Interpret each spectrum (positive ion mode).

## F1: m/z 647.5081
- DOMINANT (above 40% of base peak): 279.231 [C18H31O2+]
- INTERMEDIATE (10-40%): 109.102 147.116 [C11H15+] 203.177 223.171 243.211 [C18H27+] 261.222 [C18H29O+] 280.233 297.241 [C18H33O3+]
- MINOR (below 10%): 96.089 161.133 [C12H17+] 179.147 205.160 645.421
Interpretation: Best ion formula, uncertain: C36H71O9+. This scan alone may not settle the call. Eluted at 3.1 min.
Chance of each structure for C36H70O9 [M+H]+: O=C(O)CCCCCCCC(O)C(O)CCCCCCCCOC(=O)CCCCCCCC(O)C(O)CCCCCCCCO, p=0.14 | 1-(O-glucopyranosyl)-27-keto-(1,3R,29R)-triacontanetriol, CC(O)CC(=O)CCCCCCCCCCCCCCCCCCCCCCCC(O)CCOC1OC(CO)C(O)C(O)C1O, p=0.03 | something else, p=0.83

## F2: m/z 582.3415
- DOMINANT (above 40% of base peak): 146.060 [C9H8NO+] 174.053 192.066 [C10H10NO3+] 355.260 [C24H35O2+]
- INTERMEDIATE (10-40%): 104.108 147.063 184.073 [C9H12O4+•] 193.070 356.263
- MINOR (below 10%): 107.087 125.002 175.060 [C7H11O5+] 227.179 [C17H23+] 245.154 [C16H21O2+]
Interpretation: C34H48NO7+; most likely C34H47NO7 as [M+H]+. No structure assigned. Eluted at 3.3 min.
Chance of each structure for C34H47NO7 [M+H]+: CC(CCC(=O)O)C1CCC2C3C(O)CC4CC(OC(=O)CC5C(=O)Nc6ccccc65)CCC4(C)C3CC(O)C12C (in silico), p=0.19 | something else, p=0.81

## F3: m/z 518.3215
- DOMINANT (above 40% of base peak): 146.982 [C2H5NaO4P+] 184.074 459.247 [C21H41NaO7P+ (loss of C3H9N)]
- INTERMEDIATE (10-40%): 103.071 104.108 125.134 126.058 184.001 286.107 313.270 460.251 461.252 516.309 518.317 [C24H50NNaO7P+ (precursor)]
Interpretation: Probably LPC 16:0, C24H50NO7P, as [M+Na]+. Eluted at 3.6 min.

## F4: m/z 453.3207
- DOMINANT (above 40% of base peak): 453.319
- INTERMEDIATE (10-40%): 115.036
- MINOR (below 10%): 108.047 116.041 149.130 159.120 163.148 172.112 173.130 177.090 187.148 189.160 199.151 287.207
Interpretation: Low-mass fragments fit 172.112 C12H14N+, 163.148 C12H19+. Eluted at 4.0 min.

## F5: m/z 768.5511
- DOMINANT (above 40% of base peak): 184.073 [C5H15NO4P+]
- INTERMEDIATE (10-40%): 146.982 185.077 563.502 [C36H67O4+] 585.487 [C38H65O4+] 586.493 [C34H69NO4P+] 709.476 [C40H70O8P+ (loss of C3H9N)] 710.475 [C39H69NO8P+ (loss of C4H10)] 768.552 [C43H79NO8P+ (precursor)]
- MINOR (below 10%): 109.099 164.993 186.083 564.501 627.537 [C41H71O4+]
Interpretation: Best ion formula, uncertain: C43H79NO8P+. Eluted at 4.1 min.

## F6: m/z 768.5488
- DOMINANT (above 40% of base peak): 184.073 [C5H15NO4P+]
- INTERMEDIATE (10-40%): 146.982 185.078 563.503 [C36H67O4+] 585.484 [C38H65O4+] 586.493 [C34H69NO4P+] 710.482 [C40H71O8P+•] 768.549 [C43H79NO8P+ (precursor)]
- MINOR (below 10%): 164.994 [C4H6O5P+] 263.240 274.088 453.238 [C24H38O6P+] 709.469 766.513
Interpretation: Best ion formula, uncertain: C43H79NO8P+. Eluted at 4.2 min.

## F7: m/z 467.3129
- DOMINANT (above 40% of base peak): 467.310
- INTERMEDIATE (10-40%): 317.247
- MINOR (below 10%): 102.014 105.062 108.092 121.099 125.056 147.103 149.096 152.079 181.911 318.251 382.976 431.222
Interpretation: Best ion formula, uncertain: C28H44NaO4+. This ion alone may not settle the call. Eluted at 4.4 min.

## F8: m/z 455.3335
- DOMINANT (above 40% of base peak): 455.333 [C24H48NaO6+ (precursor)]
- INTERMEDIATE (10-40%): 115.037 [C3H8NaO3+]
- MINOR (below 10%): 93.070 [C7H9+] 95.085 [C7H11+] 109.102 121.101 [C9H13+] 135.114 203.115 290.221 301.299 331.045 363.285 [C21H40NaO3+ (loss of C3H8O3)] 364.287 397.205
Interpretation: Best ion formula, uncertain: C24H48NaO6+. Eluted at 4.5 min.

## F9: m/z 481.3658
- DOMINANT (above 40% of base peak): 481.365 [C30H50NaO3+ (precursor)]
- INTERMEDIATE (10-40%): 109.102 133.100 147.117 [C11H15+] 163.148 [C12H19+] 189.163 [C14H21+] 201.164 [C15H21+] 203.179 [C15H23+] 215.179 [C16H23+] 221.189 [C15H25O+] 229.196 247.207 423.359 479.312
Interpretation: C30H50NaO3+; most likely C30H50O3 as [M+Na]+. No structure assigned. This scan alone may not settle the call. Eluted at 4.6 min.

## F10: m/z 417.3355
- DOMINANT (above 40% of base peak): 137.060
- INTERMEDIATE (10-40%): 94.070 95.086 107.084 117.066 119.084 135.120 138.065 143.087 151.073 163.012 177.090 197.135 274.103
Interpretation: Composition C27H45O3+; not identified further. Eluted at 4.9 min.

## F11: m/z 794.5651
- DOMINANT (above 40% of base peak): 146.982 184.074 [C5H15NO4P+]
- INTERMEDIATE (10-40%): 185.076 589.523 590.516 [C37H68NO4+] 599.495 609.480 611.500 612.502 621.476 735.489 745.471 794.560 [C45H81NO8P+ (precursor)]
- MINOR (below 10%): 613.509
Interpretation: C45H81NO8P+; most likely C45H80NO8P as [M+H]+. No structure assigned. Likely class: Glycerophospholipids. This scan alone may not settle the call. Eluted at 5.2 min.

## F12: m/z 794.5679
- DOMINANT (above 40% of base peak): 146.982 184.073 [C5H15NO4P+]
- INTERMEDIATE (10-40%): 611.498 735.495 [C42H72O8P+ (loss of C3H9N)] 794.561 [C45H81NO8P+ (precursor)]
- MINOR (below 10%): 185.077 198.092 589.526 612.503 613.513 621.487 733.484 736.492 [C41H71NO8P+ (loss of C4H10)] 782.569
Interpretation: C45H81NO8P+; most likely C45H80NO8P as [M+H]+. No structure assigned. Likely class: Glycerophospholipids. This scan alone may not settle the call. Eluted at 5.2 min.

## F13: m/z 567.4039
- DOMINANT (above 40% of base peak): 95.085 [C7H11+] 135.117 [C10H15+] 149.133 [C11H17+] 161.132 [C12H17+] 163.148 [C12H19+] 189.165 201.165 203.179 [C15H23+] 215.182 423.359 [C30H47O+]
- INTERMEDIATE (10-40%): 175.149 [C13H19+] 264.267 269.227 [C20H29+] 424.365
Interpretation: Best ion formula, uncertain: C36H55O5+. Likely class: Prenol lipids. Eluted at 5.3 min.

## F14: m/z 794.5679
- DOMINANT (above 40% of base peak): 146.981 184.073 [C5H15NO4P+]
- INTERMEDIATE (10-40%): 185.076 735.498 [C42H72O8P+ (loss of C3H9N)] 794.571 [C45H81NO8P+ (precursor)]
- MINOR (below 10%): 86.097 125.000 [C2H6O4P+] 164.991 467.257 [C25H40O6P+] 611.499 612.502 736.492 [C41H71NO8P+ (loss of C4H10)] 745.476 782.566
Interpretation: C45H81NO8P+; most likely C45H80NO8P as [M+H]+. No structure assigned. Likely class: Glycerophospholipids. This scan alone may not settle the call. Eluted at 5.3 min.

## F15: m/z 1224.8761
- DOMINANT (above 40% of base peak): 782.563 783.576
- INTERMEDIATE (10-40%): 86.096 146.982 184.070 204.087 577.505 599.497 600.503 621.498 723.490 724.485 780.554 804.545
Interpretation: Low-mass fragments fit 86.096 C5H12N+. Eluted at 5.4 min.

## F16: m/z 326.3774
- DOMINANT (above 40% of base peak): 186.221 [C12H28N+] 326.376 [C22H48N+ (precursor)]
- INTERMEDIATE (10-40%): 187.228
- MINOR (below 10%): 109.103 151.075 184.201 186.192 232.019 275.139 284.187 311.196
Interpretation: Tentatively Didecyl-dimethylammonium, CCCCCCCCCC[N+](C)(C)CCCCCCCCCC or a related isomer (C22H48N, [M]+). Likely class: Organonitrogen compounds. This scan alone may not settle the call. Eluted at 5.4 min.
Chance of each structure for C22H48N [M]+: Didecyl-dimethylammonium, CCCCCCCCCC[N+](C)(C)CCCCCCCCCC, p=0.58 | something else, p=0.42

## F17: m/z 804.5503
- DOMINANT (above 40% of base peak): 146.981 184.073 [C5H15NO4P+]
- INTERMEDIATE (10-40%): 601.516 [C39H69O4+] 621.484 622.489 623.498 624.502 745.473 747.490 [C43H72O8P+ (loss of C3H7N)] 804.548 [C46H79NO8P+ (precursor)]
- MINOR (below 10%): 86.097 [C5H12N+] 313.275 [C19H37O3+] 748.496 749.512 [C43H74O8P+ (loss of C3H5N)]
Interpretation: Tentatively the lipid PC 38:7 (C46H78NO8P, [M+H]+). This scan alone may not settle the call. Eluted at 5.6 min.

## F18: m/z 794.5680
- DOMINANT (above 40% of base peak): 146.982 184.073 [C5H15NO4P+]
- INTERMEDIATE (10-40%): 589.519 [C38H69O4+] 611.499 612.504 735.488 794.570 [C45H81NO8P+ (precursor)]
- MINOR (below 10%): 86.099 164.993 185.076 613.512 733.509 736.502 792.557
Interpretation: C45H81NO8P+; most likely C45H80NO8P as [M+H]+. No structure assigned. Likely class: Glycerophospholipids. This scan alone may not settle the call. Eluted at 5.8 min.

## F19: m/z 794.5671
- DOMINANT (above 40% of base peak): 184.073 [C5H15NO4P+]
- INTERMEDIATE (10-40%): 146.981 185.075 611.502 735.490 [C42H72O8P+ (loss of C3H9N)]
- MINOR (below 10%): 86.097 [C5H12N+] 125.000 164.993 [C4H6O5P+] 589.519 [C38H69O4+] 590.519 612.505 736.495 737.500 794.569 [C45H81NO8P+ (precursor)]
Interpretation: C45H81NO8P+; most likely C45H80NO8P as [M+H]+. No structure assigned. Likely class: Glycerophospholipids. This scan alone may not settle the call. Eluted at 5.9 min.

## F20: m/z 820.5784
- DOMINANT (above 40% of base peak): 184.075 [C12H10NO+]
- INTERMEDIATE (10-40%): 146.981 637.512
- MINOR (below 10%): 282.274 633.513 633.580 [C41H77O4+] 638.528 638.600 639.535 696.458 [C38H67NO8P+] 754.516 [C45H73NO6P+ (loss of C2H10O2)] 761.497 763.519 820.581 [C47H83NO8P+ (precursor)]
Interpretation: Best ion formula, uncertain: C47H83NO8P+. Eluted at 6.1 min.

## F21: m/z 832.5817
- DOMINANT (above 40% of base peak): 146.982 [C2H5NaO4P+] 184.073 649.515
- INTERMEDIATE (10-40%): 627.536 [C41H71O4+] 650.521 [C37H74NNaO4P+] 651.532 773.506 [C43H75NaO8P+ (loss of C3H9N)] 774.516 [C43H76NaO8P+•] 832.579 [C46H84NNaO8P+ (precursor)]
- MINOR (below 10%): 86.097 [C5H12N+] 648.497 771.490 775.515 830.570
Interpretation: Best ion formula, uncertain: C46H84NNaO8P+. Likely class: Glycerophospholipids. Eluted at 6.1 min.

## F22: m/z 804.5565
- DOMINANT (above 40% of base peak): 184.073 [C5H15NO4P+]
- INTERMEDIATE (10-40%): 146.982 625.516 749.507 [C43H74O8P+ (loss of C3H5N)]
- MINOR (below 10%): 86.097 [C5H12N+] 185.076 282.281 601.510 603.537 622.615 623.502 640.618 745.483 [C43H70O8P+ (loss of C3H9N)] 747.487
Interpretation: Probably PC 38:7, C46H78NO8P, as [M+H]+. This scan alone may not settle the call. Eluted at 6.4 min.

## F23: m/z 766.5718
- DOMINANT (above 40% of base peak): 184.073 [C5H15NO4P+]
- INTERMEDIATE (10-40%): 185.077 186.078
- MINOR (below 10%): 125.000 146.981 187.081 762.590 763.593
Interpretation: Best ion formula, uncertain: C44H81NO7P+. Likely class: Glycerophospholipids. This scan alone may not settle the call. Eluted at 6.8 min.

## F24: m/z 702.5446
- DOMINANT (above 40% of base peak): 184.074 [C5H15NO4P+]
- INTERMEDIATE (10-40%): 177.092 [C11H13O2+] 178.096 339.288 [C21H39O3+] 364.263 [C25H34NO+]
- MINOR (below 10%): 95.079 123.082 125.003 135.120 151.118 185.073 247.246 279.258 563.510
Interpretation: Best ion formula, uncertain: C39H77NO7P+. Likely class: Glycerophospholipids. Eluted at 6.9 min.

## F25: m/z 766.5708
- DOMINANT (above 40% of base peak): 184.074 [C5H15NO4P+]
- INTERMEDIATE (10-40%): 185.077 186.077
- MINOR (below 10%): 86.097 124.999 146.982 187.082 763.591
Interpretation: Composition C44H81NO7P+; not identified further. Likely class: Glycerophospholipids. This scan alone may not settle the call. Eluted at 7.1 min.

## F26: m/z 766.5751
- DOMINANT (above 40% of base peak): 184.073 [C5H15NO4P+]
- INTERMEDIATE (10-40%): 185.077 186.077
- MINOR (below 10%): 86.098 125.000 146.983 [C4H4O4P+] 187.081 707.492 709.492 762.589 763.598 764.586 766.570 [C44H81NO7P+ (precursor)]
Interpretation: Composition C44H81NO7P+; not identified further. Likely class: Glycerophospholipids. This scan alone may not settle the call. Eluted at 7.2 min.

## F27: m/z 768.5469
- DOMINANT (above 40% of base peak): 184.074 [C5H15NO4P+]
- INTERMEDIATE (10-40%): 124.999 [C2H6O4P+] 146.983 [C4H4O4P+] 185.076 724.491 [C40H71NO8P+ (loss of C3H8)]
- MINOR (below 10%): 86.096 [C5H12N+] 89.063 140.148 151.148 [C11H19+] 157.118 194.056 266.166 300.301 768.549 [C43H79NO8P+ (precursor)]
Interpretation: C43H79NO8P+; most likely C43H78NO8P as [M+H]+. No structure assigned. Likely class: Glycerophospholipids. This scan alone may not settle the call. Eluted at 7.7 min.

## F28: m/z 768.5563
- DOMINANT (above 40% of base peak): 184.074 [C5H15NO4P+]
- INTERMEDIATE (10-40%): 146.982 164.006
- MINOR (below 10%): 95.090 123.117 [C9H15+] 125.001 185.079 186.080 377.246 427.224 [C22H36O6P+] 564.501 604.409 709.457 766.000
Interpretation: C43H79NO8P+; most likely C43H78NO8P as [M+H]+. No structure assigned. Likely class: Glycerophospholipids. Eluted at 7.8 min.

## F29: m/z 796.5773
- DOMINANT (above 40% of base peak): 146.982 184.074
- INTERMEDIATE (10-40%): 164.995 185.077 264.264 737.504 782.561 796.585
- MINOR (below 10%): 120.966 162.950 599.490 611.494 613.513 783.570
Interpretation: Precursor loses C3H9N to 737.504. Eluted at 7.9 min.

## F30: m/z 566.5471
- DOMINANT (above 40% of base peak): 264.269 [C18H34N+]
- INTERMEDIATE (10-40%): 109.104 252.269 [C17H34N+] 265.272 282.281 283.282 292.299 [C20H38N+]
- MINOR (below 10%): 184.058 236.236 [C16H30N+] 251.238 300.272 310.312 [C20H40NO+] 564.453 564.599
Interpretation: Tentatively the lipid Cer 36:1;O2 (C36H71NO3, [M+H]+). This scan alone may not settle the call. Eluted at 8.0 min.

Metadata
Organism or sample type: Mus musculus
Mass spectrometer: impact
Material: feces
Genotype: ApoE knockout
Data set: ApoE-Knockout Mice Hypoxia Antibiotics
Keywords: Fecal, Mouse, Hypoxia
